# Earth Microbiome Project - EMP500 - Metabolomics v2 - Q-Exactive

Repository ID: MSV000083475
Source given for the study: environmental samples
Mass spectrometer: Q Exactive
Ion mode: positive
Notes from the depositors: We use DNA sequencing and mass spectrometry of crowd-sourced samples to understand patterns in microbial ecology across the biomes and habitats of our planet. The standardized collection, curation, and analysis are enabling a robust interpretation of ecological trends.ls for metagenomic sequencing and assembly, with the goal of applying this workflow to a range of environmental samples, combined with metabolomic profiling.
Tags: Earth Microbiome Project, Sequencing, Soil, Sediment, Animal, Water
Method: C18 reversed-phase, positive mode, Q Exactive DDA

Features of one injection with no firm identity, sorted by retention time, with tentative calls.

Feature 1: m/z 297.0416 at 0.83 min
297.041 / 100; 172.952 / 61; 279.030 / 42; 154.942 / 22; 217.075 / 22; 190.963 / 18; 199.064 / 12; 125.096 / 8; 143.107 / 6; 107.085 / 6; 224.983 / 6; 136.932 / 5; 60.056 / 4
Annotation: Losses from the precursor: H2O to 279.030, HPO3 to 217.075, H3PO4 to 199.064. Small ions: 107.085 C8H11+.

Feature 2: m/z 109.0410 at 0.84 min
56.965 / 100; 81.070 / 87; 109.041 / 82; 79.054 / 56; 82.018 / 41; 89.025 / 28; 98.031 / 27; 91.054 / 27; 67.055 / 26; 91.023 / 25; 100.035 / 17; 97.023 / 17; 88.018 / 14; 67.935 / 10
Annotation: Not annotated.

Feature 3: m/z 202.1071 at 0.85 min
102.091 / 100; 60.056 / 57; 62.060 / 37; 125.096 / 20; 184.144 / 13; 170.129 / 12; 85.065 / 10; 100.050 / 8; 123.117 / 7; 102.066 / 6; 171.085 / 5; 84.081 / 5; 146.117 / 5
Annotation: Tentative composition C9H16NO4+.
Peak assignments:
146.117 = C7H16NO2+ (C2O2 lost)
102.091 = C5H12NO+ (C4H4O3 lost)
85.065 = C5H9O+ (C4H7NO3 lost)
84.081 = C5H10N+ (C4H6O4 lost)
62.060 = C2H8NO+ (C7H8O3 lost)

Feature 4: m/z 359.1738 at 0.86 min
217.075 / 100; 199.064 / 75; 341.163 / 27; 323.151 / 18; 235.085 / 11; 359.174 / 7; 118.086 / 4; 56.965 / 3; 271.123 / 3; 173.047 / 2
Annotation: Tentative formulas, best first: C14H33O6P2+, score 0.42. Losses from the precursor: H2O to 341.163.

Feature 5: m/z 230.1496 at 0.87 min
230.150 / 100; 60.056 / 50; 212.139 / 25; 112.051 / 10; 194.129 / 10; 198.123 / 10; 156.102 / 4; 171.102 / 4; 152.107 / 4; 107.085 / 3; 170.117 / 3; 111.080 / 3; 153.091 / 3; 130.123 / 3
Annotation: C10H20N3O3+; most likely C10H19N3O3 as [M+H]+. No structure assigned.
Peak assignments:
230.150 = C10H20N3O3+ precursor
212.139 = C10H18N3O2+ (H2O lost)
198.123 = C9H16N3O2+ (CH4O lost)
194.129 = C10H16N3O+ (2 H2O lost)
171.102 = C9H15O3+ (CH5N3 lost)
170.117 = C9H16NO2+ (CH4N2O lost)
156.102 = C8H14NO2+ (C2H6N2O lost)
153.091 = C9H13O2+ (CH7N3O lost)
152.107 = C9H14NO+ (CH6N2O2 lost)
130.123 = C7H16NO+ (C3H4N2O2 lost)
112.051 = C4H6N3O+ (C6H14O2 lost)
111.080 = C7H11O+ (C3H9N3O2 lost)
107.085 = C8H11+ (C2H9N3O3 lost)

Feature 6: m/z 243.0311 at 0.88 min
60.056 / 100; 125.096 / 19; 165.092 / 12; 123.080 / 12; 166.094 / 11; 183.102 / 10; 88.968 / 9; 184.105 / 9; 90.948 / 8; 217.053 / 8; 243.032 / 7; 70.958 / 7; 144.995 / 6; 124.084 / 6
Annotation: Small ions: 123.080 C8H11O+.

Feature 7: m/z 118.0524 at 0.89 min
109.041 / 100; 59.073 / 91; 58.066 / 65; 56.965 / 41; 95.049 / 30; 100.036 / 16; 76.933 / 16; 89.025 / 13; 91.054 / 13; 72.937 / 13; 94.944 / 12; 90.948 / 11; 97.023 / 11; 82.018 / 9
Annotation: Not annotated.

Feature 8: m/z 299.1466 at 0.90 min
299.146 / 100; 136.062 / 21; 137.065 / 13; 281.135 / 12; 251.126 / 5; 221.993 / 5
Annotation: Losses from the precursor: H2O to 281.135. Small ions: 136.062 C5H6N5+.

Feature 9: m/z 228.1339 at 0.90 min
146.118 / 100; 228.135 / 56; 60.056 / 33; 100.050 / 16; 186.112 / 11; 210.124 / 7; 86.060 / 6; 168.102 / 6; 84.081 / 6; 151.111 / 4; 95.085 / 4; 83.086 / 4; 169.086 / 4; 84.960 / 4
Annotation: Tentative composition C10H18N3O3+.
Possible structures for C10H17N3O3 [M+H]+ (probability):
2-amino-5-butyl-5-(2-hydroxyethyl)-1H-pyrimidine-4,6-dione, CCCCC1(CCO)C(=O)N=C(N)NC1=O: 0.06
N=C(N)NC(=O)C=CCCCCCC(=O)O (in silico): 0.06
not listed: 0.88
Peak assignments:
228.135 = C10H18N3O3+ precursor
210.124 = C10H16N3O2+ (H2O lost)
186.112 = C9H16NO3+ (CH2N2 lost)
168.102 = C9H14NO2+ (CH4N2O lost)
146.118 = C7H16NO2+ (C3H2N2O lost)
100.050 = C3H6N3O+ (C7H12O2 lost)
95.085 = C7H11+ (C3H7N3O3 lost)
86.060 = C4H8NO+ (C6H10N2O2 lost)
84.081 = C5H10N+ (C5H8N2O3 lost)
83.086 = C6H11+ (C4H7N3O3 lost)

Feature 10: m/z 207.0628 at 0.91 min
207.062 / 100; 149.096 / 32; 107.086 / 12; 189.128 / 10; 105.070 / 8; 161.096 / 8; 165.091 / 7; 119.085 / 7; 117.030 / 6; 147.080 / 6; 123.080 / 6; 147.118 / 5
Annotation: Small ions: 107.086 C8H11+, 105.070 C8H9+.

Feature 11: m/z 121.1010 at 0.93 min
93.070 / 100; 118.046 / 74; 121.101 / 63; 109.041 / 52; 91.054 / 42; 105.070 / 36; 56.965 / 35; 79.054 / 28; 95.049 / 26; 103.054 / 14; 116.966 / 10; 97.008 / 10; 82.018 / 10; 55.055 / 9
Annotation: Composition C9H13+; not identified further.

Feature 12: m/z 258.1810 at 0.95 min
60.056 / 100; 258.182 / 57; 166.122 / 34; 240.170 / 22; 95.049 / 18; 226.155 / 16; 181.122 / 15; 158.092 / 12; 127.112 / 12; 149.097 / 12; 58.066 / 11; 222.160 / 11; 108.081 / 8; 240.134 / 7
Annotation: Tentative composition C12H24N3O3+.
Peak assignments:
258.182 = C12H24N3O3+ precursor
240.170 = C12H22N3O2+ (H2O lost)
226.155 = C11H20N3O2+ (CH4O lost)
222.160 = C12H20N3O+ (2 H2O lost)
181.122 = C11H17O2+ (CH7N3O lost)
166.122 = C10H16NO+ (C2H8N2O2 lost)
158.092 = C6H12N3O2+ (C6H12O lost)
149.097 = C10H13O+ (C2H11N3O2 lost)
127.112 = C8H15O+ (C4H9N3O2 lost)
108.081 = C7H10N+ (C5H14N2O3 lost)
95.049 = C6H7O+ (C6H17N3O2 lost)
58.066 = C3H8N+

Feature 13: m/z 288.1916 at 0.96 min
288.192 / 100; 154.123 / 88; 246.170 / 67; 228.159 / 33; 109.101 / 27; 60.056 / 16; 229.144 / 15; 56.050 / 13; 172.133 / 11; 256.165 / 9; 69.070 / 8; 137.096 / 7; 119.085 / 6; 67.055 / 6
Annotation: Tentative composition C13H26N3O4+.
Peak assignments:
288.192 = C13H26N3O4+ precursor
256.165 = C12H22N3O3+ (CH4O lost)
246.170 = C12H24NO4+ (CH2N2 lost)
229.144 = C12H21O4+ (CH5N3 lost)
228.159 = C12H22NO3+ (CH4N2O lost)
172.133 = C9H18NO2+ (C4H8N2O2 lost)
154.123 = C9H16NO+ (C4H10N2O3 lost)
137.096 = C9H13O+ (C4H13N3O3 lost)
119.085 = C9H11+ (C4H15N3O4 lost)
109.101 = C8H13+ (C5H13N3O4 lost)
69.070 = C5H9+
67.055 = C5H7+
56.050 = C3H6N+

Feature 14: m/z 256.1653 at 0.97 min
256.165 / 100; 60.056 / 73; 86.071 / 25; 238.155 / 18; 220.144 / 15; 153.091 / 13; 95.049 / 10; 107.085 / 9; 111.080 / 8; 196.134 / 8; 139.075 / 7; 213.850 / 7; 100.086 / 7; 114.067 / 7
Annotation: C12H22N3O3+; most likely C12H21N3O3 as [M+H]+. No structure assigned.
Peak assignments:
256.165 = C12H22N3O3+ precursor
238.155 = C12H20N3O2+ (H2O lost)
220.144 = C12H18N3O+ (2 H2O lost)
196.134 = C11H18NO2+ (CH4N2O lost)
153.091 = C9H13O2+ (C3H9N3O lost)
139.075 = C8H11O2+ (C4H11N3O lost)
114.067 = C4H8N3O+ (C8H14O2 lost)
111.080 = C7H11O+ (C5H11N3O2 lost)
107.085 = C8H11+ (C4H11N3O3 lost)
100.086 = C4H10N3+ (C8H12O3 lost)
95.049 = C6H7O+ (C6H15N3O2 lost)
86.071 = C3H8N3+ (C9H14O3 lost)

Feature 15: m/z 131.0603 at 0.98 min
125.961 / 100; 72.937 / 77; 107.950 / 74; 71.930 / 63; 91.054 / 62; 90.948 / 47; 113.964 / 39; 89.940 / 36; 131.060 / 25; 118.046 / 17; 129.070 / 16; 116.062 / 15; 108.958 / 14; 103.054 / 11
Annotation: Composition C8H7N2+; not identified further. A better scan would help confirm this. Some main peaks are unassigned, so the spectrum may be mixed.

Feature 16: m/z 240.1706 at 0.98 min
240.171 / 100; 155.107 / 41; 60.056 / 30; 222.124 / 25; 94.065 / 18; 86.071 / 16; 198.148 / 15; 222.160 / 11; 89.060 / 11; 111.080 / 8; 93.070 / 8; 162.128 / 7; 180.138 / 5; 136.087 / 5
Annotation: C12H22N3O2+; most likely C12H21N3O2 as [M+H]+. No structure assigned.
Peak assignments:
240.171 = C12H22N3O2+ precursor
222.160 = C12H20N3O+ (H2O lost)
198.148 = C11H20NO2+ (CH2N2 lost)
180.138 = C11H18NO+ (CH4N2O lost)
162.128 = C11H16N+ (CH6N2O2 lost)
155.107 = C9H15O2+ (C3H7N3 lost)
136.087 = C7H10N3+ (C5H12O2 lost)
111.080 = C7H11O+ (C5H11N3O lost)
94.065 = C6H8N+ (C6H14N2O2 lost)
93.070 = C7H9+ (C5H13N3O2 lost)
86.071 = C3H8N3+ (C9H14O2 lost)

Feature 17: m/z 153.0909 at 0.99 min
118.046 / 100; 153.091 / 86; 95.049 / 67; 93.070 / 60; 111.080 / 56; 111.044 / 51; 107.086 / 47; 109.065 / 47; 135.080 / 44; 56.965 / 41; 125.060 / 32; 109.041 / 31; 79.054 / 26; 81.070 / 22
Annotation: Composition C9H13O2+; not identified further.
Peak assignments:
153.091 = C9H13O2+ precursor
135.080 = C9H11O+ (H2O lost)
125.060 = C7H9O2+ (C2H4 lost)
111.080 = C7H11O+ (C2H2O lost)
111.044 = C6H7O2+ (C3H6 lost)
109.065 = C7H9O+ (C2H4O lost)
107.086 = C8H11+ (CH2O2 lost)
95.049 = C6H7O+ (C3H6O lost)
93.070 = C7H9+ (C2H4O2 lost)
81.070 = C6H9+ (C3H4O2 lost)
79.054 = C6H7+ (C3H6O2 lost)

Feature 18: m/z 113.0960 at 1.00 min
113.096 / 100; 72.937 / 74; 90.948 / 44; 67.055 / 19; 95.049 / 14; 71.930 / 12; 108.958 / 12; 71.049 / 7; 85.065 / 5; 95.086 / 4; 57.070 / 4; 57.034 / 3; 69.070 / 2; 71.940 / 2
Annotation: Tentative composition C7H13O+. Some main peaks are unassigned, so the spectrum may be mixed.

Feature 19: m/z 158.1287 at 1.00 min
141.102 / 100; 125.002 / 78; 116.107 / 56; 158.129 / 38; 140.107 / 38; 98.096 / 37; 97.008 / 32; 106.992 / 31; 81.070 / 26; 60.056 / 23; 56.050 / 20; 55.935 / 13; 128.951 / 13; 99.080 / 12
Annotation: Tentative composition C7H16N3O+.
Possible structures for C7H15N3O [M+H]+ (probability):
2-(5-oxohexyl)guanidine, CC(=O)CCCCN=C(N)N: 0.06
2-(6-oxohexyl)guanidine, NC(N)=NCCCCCC=O: 0.04
not listed: 0.90
Peak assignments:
158.129 = C7H16N3O+ precursor
141.102 = C7H13N2O+ (NH3 lost)
116.107 = C6H14NO+ (CH2N2 lost)
99.080 = C6H11O+ (CH5N3 lost)
98.096 = C6H12N+ (CH4N2O lost)
81.070 = C6H9+ (CH7N3O lost)
56.050 = C3H6N+ (C4H10N2O lost)

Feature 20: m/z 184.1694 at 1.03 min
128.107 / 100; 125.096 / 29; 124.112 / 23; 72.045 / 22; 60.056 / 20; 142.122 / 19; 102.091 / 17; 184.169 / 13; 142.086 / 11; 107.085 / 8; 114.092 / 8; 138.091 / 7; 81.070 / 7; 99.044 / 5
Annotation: C11H22NO+; most likely C11H21NO as [M+H]+. No structure assigned.
Peak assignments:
184.169 = C11H22NO+ precursor
142.122 = C8H16NO+ (C3H6 lost)
128.107 = C7H14NO+ (C4H8 lost)
124.112 = C8H14N+ (C3H8O lost)
114.092 = C6H12NO+ (C5H10 lost)
107.085 = C8H11+ (C3H11NO lost)
102.091 = C5H12NO+ (C6H10 lost)
81.070 = C6H9+ (C5H13NO lost)
72.045 = C3H6NO+ (C8H16 lost)

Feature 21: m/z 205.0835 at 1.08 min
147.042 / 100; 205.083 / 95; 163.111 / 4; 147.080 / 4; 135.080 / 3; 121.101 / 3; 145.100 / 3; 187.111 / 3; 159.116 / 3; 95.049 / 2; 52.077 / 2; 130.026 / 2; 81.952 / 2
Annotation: Tentative composition C10H14NaO3+.
Possible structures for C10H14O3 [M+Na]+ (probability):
2,2,6-trimethyl-7,7a-dihydro-3aH-1,3-benzodioxol-4-one, CC1=CC(=O)C2OC(C)(C)OC2C1: 0.09
2,2-dimethyl-4,4a,8,8a-tetrahydro-1,3-benzodioxin-5-one, CC1(C)OCC2C(=O)C=CCC2O1: 0.07
5-[(4S)-2,2-dimethyl-1,3-dioxolan-4-yl]penta-2,4-dienal, CC1(C)OCC(C=CC=CC=O)O1: 0.06
2,2,3a-trimethyl-4,7a-dihydro-1,3-benzodioxol-5-one, CC1(C)OC2C=CC(=O)CC2(C)O1: 0.04
2,2,7a-trimethyl-3a,4-dihydro-1,3-benzodioxol-5-one, CC1(C)OC2CC(=O)C=CC2(C)O1: 0.03
not listed: 0.71
Peak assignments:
205.083 = C10H14NaO3+ precursor
147.042 = C7H8NaO2+ (C3H6O lost)

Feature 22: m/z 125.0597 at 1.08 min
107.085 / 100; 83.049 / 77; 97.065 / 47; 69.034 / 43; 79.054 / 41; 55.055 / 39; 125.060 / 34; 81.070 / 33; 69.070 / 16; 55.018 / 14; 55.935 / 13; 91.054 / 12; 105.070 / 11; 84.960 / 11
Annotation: C7H9O2+; most likely C7H8O2 as [M+H]+. No structure assigned.
Peak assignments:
125.060 = C7H9O2+ precursor
97.065 = C6H9O+ (CO lost)
83.049 = C5H7O+ (C2H2O lost)
81.070 = C6H9+ (CO2 lost)
79.054 = C6H7+ (CH2O2 lost)
69.070 = C5H9+ (C2O2 lost)
69.034 = C4H5O+ (C3H4O lost)
55.055 = C4H7+ (C3H2O2 lost)
55.018 = C3H3O+ (C4H6O lost)

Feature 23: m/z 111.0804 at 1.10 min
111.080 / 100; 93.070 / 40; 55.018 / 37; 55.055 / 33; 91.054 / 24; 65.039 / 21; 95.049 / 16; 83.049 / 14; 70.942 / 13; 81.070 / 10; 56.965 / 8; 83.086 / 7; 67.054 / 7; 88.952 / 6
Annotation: C7H11O+; most likely C7H10O as [M+H]+. No structure assigned.
Peak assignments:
111.080 = C7H11O+ precursor
95.049 = C6H7O+ (CH4 lost)
93.070 = C7H9+ (H2O lost)
83.086 = C6H11+ (CO lost)
83.049 = C5H7O+ (C2H4 lost)
81.070 = C6H9+ (CH2O lost)
67.054 = C5H7+ (C2H4O lost)
65.039 = C5H5+ (C2H6O lost)
55.055 = C4H7+ (C3H4O lost)
55.018 = C3H3O+ (C4H8 lost)

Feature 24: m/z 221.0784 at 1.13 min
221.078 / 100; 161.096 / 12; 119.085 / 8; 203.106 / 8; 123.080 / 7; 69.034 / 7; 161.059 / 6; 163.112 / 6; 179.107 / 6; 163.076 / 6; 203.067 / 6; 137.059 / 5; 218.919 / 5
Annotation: Composition C10H14NaO4+; not identified further. Another ion of the same compound would help confirm this.
Peak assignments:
221.078 = C10H14NaO4+ precursor
203.067 = C10H12NaO3+ (H2O lost)
163.076 = C10H11O2+ (H3NaO2 lost)
161.059 = C10H9O2+ (H5NaO2 lost)
137.059 = C8H9O2+ (C2H5NaO2 lost)
123.080 = C8H11O+ (C2H3NaO3 lost)
119.085 = C9H11+ (CH3NaO4 lost)
69.034 = C4H5O+ (C6H9NaO3 lost)

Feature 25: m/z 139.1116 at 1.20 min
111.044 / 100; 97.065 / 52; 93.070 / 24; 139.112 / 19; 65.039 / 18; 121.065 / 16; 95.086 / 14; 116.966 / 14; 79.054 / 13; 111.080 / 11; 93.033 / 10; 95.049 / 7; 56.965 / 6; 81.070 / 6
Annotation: Composition C9H15O+; not identified further.

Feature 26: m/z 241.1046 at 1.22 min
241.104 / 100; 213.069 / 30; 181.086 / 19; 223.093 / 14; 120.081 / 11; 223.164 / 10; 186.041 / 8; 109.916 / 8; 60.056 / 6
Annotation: Losses from the precursor: H2O to 223.093. Small ions: 120.081 C8H10N+.

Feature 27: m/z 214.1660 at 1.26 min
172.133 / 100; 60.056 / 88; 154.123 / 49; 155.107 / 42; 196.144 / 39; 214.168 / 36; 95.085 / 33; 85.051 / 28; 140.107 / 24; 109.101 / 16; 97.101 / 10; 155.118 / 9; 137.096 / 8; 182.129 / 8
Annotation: Tentative composition C9H20N5O+.

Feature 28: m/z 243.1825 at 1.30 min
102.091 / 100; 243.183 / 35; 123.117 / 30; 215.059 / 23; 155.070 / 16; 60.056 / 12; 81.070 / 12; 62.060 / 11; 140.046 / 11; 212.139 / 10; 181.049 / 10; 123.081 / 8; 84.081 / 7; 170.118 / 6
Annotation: Small ions: 123.117 C9H15+, 102.091 C5H12NO+, 81.070 C6H9+, 62.060 C2H8NO+.

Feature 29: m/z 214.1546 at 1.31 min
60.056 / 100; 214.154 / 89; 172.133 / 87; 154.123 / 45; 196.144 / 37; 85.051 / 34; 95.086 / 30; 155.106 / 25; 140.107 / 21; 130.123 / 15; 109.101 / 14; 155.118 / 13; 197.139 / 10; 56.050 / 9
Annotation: C10H20N3O2+; most likely C10H19N3O2 as [M+H]+. No structure assigned.
Peak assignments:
214.154 = C10H20N3O2+ precursor
196.144 = C10H18N3O+ (H2O lost)
172.133 = C9H18NO2+ (CH2N2 lost)
155.118 = C8H15N2O+ (C2H5NO lost)
155.106 = C9H15O2+ (CH5N3 lost)
154.123 = C9H16NO+ (CH4N2O lost)
140.107 = C8H14NO+ (C2H6N2O lost)
130.123 = C7H16NO+ (C3H4N2O lost)
109.101 = C8H13+ (C2H7N3O2 lost)
95.086 = C7H11+ (C3H9N3O2 lost)
56.050 = C3H6N+ (C7H14N2O2 lost)
